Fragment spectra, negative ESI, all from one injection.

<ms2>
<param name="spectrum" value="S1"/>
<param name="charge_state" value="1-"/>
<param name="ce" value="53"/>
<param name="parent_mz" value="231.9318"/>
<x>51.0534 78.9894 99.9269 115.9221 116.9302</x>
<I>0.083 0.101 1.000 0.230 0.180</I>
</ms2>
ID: Likely inorganic or metal-containing ion. RT = 615 s

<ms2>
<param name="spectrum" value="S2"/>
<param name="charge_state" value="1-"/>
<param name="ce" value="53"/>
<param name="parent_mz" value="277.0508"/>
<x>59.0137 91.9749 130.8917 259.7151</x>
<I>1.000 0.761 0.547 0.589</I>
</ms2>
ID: Likely inorganic or metal-containing ion. RT = 615 s

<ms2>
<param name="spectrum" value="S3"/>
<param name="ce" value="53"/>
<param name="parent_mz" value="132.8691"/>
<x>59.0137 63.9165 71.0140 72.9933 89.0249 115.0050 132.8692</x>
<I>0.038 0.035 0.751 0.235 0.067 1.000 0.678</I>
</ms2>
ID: Unassigned. The spectrum may be mixed. RT = 618 s

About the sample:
Species: Rattus norvegicus
MS platform: Thermo Q Exactive Orbitrap
Sample: treatment: vehicle (saline); material: serum; health: control (group housed); time: 3 weeks treatment; group: Control
Data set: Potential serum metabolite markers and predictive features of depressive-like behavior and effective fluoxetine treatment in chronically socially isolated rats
